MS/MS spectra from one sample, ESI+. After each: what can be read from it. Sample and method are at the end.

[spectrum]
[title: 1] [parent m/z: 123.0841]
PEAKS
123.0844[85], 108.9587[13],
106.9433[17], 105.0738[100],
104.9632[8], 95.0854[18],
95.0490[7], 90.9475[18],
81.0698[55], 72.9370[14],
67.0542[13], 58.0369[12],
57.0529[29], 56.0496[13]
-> Precursor loses H2O to 105.0738. Formula: undetermined. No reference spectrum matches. Observed at 25.8 min.

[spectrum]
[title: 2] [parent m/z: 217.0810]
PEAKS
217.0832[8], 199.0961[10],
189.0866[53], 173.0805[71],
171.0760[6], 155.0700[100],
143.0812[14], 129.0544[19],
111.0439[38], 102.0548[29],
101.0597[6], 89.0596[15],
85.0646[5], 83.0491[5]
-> Ion C8H13N2O5+, likely [M+H]+ of C8H12N2O5; structure open. Observed at 25.6 min.

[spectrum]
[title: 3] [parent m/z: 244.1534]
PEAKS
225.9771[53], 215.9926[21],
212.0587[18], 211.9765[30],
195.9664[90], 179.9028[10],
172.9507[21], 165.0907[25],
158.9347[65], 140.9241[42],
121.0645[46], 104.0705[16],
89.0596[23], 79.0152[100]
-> The ion is C12H22NO4+. Some main peaks are unassigned, so the spectrum may be mixed. Observed at 25.4 min.

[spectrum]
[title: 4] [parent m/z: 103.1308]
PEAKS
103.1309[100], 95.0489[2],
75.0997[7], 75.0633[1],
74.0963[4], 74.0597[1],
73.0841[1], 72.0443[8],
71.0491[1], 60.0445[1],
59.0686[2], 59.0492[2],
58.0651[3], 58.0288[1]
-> The ion is C6H16N+. What was isolated is the M+1 isotope of that ion. Observed at 25.6 min.

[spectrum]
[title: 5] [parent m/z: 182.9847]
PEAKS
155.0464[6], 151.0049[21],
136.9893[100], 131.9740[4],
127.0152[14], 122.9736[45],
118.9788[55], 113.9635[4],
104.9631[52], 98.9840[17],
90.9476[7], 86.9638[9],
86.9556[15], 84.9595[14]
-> Reads as inorganic or metal-containing ion. (p = 0.80). Observed at 24.8 min.

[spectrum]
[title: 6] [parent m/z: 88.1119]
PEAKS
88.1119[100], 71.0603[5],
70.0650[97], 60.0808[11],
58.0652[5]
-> Ion C5H14N+, likely [M+H]+ of C5H13N; structure open. Observed at 24.1 min.

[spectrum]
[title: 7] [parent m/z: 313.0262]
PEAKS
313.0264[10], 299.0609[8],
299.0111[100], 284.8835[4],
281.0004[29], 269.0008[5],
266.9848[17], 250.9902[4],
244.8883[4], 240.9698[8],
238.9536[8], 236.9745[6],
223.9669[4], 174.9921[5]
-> Reads as iron adduct ion (FeC14H13N2O3+). (p = 0.65). Observed at 25.5 min.

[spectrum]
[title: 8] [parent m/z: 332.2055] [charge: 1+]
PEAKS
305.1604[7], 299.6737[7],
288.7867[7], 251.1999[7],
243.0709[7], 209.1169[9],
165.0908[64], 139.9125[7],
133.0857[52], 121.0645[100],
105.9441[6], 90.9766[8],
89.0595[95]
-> By mass alone: 133.0857 C6H13O3+, 121.0645 C8H9O+, 89.0595 C4H9O2+. Often a marker: 133.0857 (polyethylene glycol unit), 89.0595 (polyethylene glycol unit); isomers are possible. Candidate ion formulas, none certain: C16H30NO6+ (score 0.40, explains 64%). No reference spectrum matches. Observed at 24.0 min.

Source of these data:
Acquired on: Q Exactive HF
Study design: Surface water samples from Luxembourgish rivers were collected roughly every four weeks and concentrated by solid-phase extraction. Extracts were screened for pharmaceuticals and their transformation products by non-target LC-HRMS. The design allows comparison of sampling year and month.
Method: LC-HRMS Q Exactive HF, positive mode
Extract: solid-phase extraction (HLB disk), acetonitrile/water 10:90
Setting: river, Luxembourg monitoring
Material: river surface water
Data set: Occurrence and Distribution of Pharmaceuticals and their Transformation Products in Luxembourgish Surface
